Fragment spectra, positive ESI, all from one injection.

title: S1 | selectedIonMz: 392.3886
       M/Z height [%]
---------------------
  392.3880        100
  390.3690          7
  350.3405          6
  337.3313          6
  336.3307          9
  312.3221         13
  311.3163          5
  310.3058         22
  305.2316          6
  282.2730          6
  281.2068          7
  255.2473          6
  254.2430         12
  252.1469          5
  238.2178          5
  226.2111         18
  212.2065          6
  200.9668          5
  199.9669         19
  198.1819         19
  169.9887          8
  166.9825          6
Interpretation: Tentative composition C26H50NO+. A better scan would help confirm this. Some main peaks are unassigned, so the spectrum may be mixed. Elutes at 596 s.

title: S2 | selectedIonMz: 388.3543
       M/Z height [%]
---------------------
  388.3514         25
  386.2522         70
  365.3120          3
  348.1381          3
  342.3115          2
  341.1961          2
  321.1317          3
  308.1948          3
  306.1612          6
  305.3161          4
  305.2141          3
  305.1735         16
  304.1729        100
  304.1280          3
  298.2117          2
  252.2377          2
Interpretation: Ion formula C24H47NNaO+; adduct and structure open. This ion alone may not settle the call. Some main peaks are unassigned, so the spectrum may be mixed. Elutes at 581 s.

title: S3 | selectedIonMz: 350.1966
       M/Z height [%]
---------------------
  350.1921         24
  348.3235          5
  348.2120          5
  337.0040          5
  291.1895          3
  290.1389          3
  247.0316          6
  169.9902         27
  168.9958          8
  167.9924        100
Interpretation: Tentative composition C20H32NS2+. A better scan would help confirm this. Elutes at 594 s.

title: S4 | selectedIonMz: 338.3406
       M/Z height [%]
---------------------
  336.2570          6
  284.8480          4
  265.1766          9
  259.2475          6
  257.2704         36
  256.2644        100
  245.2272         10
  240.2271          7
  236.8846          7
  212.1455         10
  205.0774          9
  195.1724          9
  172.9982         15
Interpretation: Likely formula C22H43NO ([M+H]+, ion C22H44NO+). A better scan would help confirm this. Elutes at 591 s.
Peak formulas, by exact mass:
256.2644 C16H34NO+ loss of C6H10
Candidates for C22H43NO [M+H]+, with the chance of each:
N-cyclohexylhexadecanamide, CCCCCCCCCCCCCCCC(=O)NC1CCCCC1 0.31
other 0.69

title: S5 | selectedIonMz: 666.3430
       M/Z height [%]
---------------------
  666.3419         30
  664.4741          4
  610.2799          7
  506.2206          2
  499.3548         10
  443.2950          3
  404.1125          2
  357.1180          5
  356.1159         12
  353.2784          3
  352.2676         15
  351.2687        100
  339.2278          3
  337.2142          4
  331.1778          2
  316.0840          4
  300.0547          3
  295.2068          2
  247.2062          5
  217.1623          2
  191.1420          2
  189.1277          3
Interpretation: Ranked ion formulas (unconfirmed): C29H52N3O14+ 0.13. Elutes at 596 s.

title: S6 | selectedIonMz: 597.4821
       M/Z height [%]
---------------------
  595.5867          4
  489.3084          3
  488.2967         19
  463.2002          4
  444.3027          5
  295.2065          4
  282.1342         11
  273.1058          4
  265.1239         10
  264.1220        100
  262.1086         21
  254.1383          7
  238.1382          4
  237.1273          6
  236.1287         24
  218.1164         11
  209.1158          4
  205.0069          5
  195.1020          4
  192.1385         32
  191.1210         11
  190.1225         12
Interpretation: Tentative composition C34H65N2O6+. This ion alone may not settle the call. Elutes at 588 s.
Peak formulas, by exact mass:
190.1225 C12H16NO+
192.1385 C12H18NO+
195.1020 C11H15O3+
218.1164 C13H16NO2+
236.1287 C13H18NO3+
237.1273 C17H17O+
254.1383 C13H20NO4+
264.1220 C14H18NO4+
282.1342 C14H20NO5+

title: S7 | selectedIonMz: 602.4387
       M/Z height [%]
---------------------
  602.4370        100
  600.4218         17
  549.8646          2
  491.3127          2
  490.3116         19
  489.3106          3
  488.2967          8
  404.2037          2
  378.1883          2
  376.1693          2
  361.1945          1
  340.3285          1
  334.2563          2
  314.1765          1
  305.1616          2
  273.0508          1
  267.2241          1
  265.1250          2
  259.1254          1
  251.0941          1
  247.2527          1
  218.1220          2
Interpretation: Tentative composition C34H61NNaO6+. Elutes at 588 s.
Peak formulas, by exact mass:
305.1616 C17H23NO4+•
378.1883 C18H29NNaO6+
404.2037 C20H31NNaO6+
488.2967 C26H43NNaO6+
490.3116 C26H45NNaO6+
602.4370 C34H61NNaO6+ precursor

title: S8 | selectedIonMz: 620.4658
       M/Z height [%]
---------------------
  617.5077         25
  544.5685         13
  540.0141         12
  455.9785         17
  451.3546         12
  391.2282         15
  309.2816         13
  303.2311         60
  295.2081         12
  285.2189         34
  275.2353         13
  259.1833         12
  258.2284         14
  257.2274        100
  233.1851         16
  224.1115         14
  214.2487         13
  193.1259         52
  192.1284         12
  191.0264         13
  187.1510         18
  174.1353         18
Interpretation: Tentative composition C40H62NO4+. A better scan would help confirm this. Elutes at 603 s.

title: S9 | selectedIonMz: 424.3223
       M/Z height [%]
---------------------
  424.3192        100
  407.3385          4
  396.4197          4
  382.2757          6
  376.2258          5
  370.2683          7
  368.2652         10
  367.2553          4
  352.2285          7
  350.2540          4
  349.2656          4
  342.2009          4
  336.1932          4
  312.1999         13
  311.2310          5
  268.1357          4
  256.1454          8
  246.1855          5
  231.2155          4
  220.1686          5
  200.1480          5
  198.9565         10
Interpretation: Tentative composition C28H42NO2+. A better scan would help confirm this. Elutes at 576 s.

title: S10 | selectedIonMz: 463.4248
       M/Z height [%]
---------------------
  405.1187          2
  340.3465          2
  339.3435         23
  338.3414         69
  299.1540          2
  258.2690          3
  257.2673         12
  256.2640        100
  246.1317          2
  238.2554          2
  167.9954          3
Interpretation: Ranked ion formulas (unconfirmed): C29H55N2O2+ 0.30. Elutes at 603 s.

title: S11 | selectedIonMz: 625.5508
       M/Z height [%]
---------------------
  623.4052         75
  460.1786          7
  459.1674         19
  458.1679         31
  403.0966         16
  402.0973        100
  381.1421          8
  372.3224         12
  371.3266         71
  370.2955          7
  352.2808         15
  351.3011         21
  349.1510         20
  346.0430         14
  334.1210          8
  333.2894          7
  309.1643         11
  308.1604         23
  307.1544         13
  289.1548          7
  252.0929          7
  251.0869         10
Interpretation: Tentative composition C37H73N2O5+. Some main peaks are unassigned, so the spectrum may be mixed. Elutes at 597 s.

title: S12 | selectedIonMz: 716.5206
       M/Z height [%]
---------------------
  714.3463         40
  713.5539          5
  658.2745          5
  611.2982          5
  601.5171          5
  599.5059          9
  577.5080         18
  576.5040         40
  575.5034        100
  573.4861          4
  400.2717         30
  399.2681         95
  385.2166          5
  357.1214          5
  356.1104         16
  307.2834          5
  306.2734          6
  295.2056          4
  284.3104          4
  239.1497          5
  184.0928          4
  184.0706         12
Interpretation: Ion formula C39H75NO8P+; adduct and structure open. Elutes at 589 s.

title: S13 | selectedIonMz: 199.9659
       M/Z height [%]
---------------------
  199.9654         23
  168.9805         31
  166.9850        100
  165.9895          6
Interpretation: Likely inorganic or metal-containing ion. Elutes at 576 s.

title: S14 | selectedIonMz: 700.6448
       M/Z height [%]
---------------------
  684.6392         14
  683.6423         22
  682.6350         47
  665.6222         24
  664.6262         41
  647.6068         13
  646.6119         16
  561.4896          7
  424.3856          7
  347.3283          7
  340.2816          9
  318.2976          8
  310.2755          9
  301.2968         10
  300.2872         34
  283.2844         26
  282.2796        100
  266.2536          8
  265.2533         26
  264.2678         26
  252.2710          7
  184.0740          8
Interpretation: Likely formula C42H85NO6 ([M+H]+, ion C42H86NO6+). Elutes at 594 s.
Peak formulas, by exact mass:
264.2678 C18H34N+
265.2533 C18H33O+
282.2796 C18H36NO+
646.6119 C42H80NO3+ loss of 3 H2O
664.6262 C42H82NO4+ loss of 2 H2O
682.6350 C42H84NO5+ loss of H2O

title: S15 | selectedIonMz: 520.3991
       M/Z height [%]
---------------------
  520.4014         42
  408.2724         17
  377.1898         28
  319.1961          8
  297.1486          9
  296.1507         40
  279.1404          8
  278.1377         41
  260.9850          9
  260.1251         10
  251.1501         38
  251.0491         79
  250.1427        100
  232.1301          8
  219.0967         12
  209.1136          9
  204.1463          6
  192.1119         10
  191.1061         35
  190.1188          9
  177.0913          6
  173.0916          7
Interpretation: Tentative composition C31H54NO5+. Elutes at 578 s.

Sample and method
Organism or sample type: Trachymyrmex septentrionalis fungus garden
Mass spectrometer: maXis
Method: C18 reversed phase, ESI, maXis Q-TOF
Material: fungus garden
Extract: dichloromethane/methanol
Data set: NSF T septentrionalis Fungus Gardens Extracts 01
